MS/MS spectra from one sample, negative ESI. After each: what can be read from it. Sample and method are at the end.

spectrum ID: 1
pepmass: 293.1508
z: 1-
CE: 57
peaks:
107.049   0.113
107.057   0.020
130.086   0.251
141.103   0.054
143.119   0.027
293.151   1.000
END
Tentatively H-Tyr-Leu-OH, CC(C)CC(NC(=O)C(N)Cc1ccc(O)cc1)C(=O)O or a related isomer (C15H22N2O4, [M-H]-). Likely class: Carboxylic acids and derivatives. (p = 0.53). RT 2.2 min.
Chance of each structure for C15H22N2O4 [M-H]-: H-Tyr-Leu-OH, CC(C)CC(NC(=O)C(N)Cc1ccc(O)cc1)C(=O)O: 0.53 | H-Tyr-Ile-OH, CCC(C)C(NC(=O)C(N)Cc1ccc(O)cc1)C(=O)O: 0.34 | something else: 0.13
Annotated peaks: 107.049 C7H7O- | 130.086 C6H12NO2- | 141.103 C7H13N2O- | 143.119 C7H15N2O- | 293.151 C15H21N2O4- (precursor)

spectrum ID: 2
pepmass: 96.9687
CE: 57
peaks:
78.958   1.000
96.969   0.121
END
Ion formula probably CH2ClO3-. A better scan would help confirm this. (p = 0.81). RT 2.2 min.
Annotated peaks: 78.958 CClO2- (H2O lost) | 96.969 CH2ClO3- (precursor)

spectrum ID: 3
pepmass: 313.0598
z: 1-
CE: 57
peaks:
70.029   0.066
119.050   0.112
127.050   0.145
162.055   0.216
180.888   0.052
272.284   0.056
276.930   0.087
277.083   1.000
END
C13H14ClN2O5-; most likely C13H14N2O5 as [M+Cl]-. No structure assigned. Likely class: Carboxylic acids and derivatives. Another ion of the same compound would help confirm this. (p = 0.84). RT 2.2 min.
Annotated peaks: 70.029 C3H4NO- | 119.050 C8H7O- | 127.050 C5H7N2O2- | 162.055 C9H8NO2- | 277.083 C13H13N2O5- (HCl lost)

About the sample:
Instrument: Thermo Q Exactive HF hybrid Orbitrap
Preparation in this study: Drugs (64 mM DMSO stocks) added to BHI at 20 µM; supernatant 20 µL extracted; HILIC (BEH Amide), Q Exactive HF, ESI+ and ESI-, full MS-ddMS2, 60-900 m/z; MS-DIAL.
Material: bacterial growth medium
Medium: Brain Heart Infusion
Dose: 20 µM
Run type: medium control
Treatment: Chlorpheniraminemaleate
Data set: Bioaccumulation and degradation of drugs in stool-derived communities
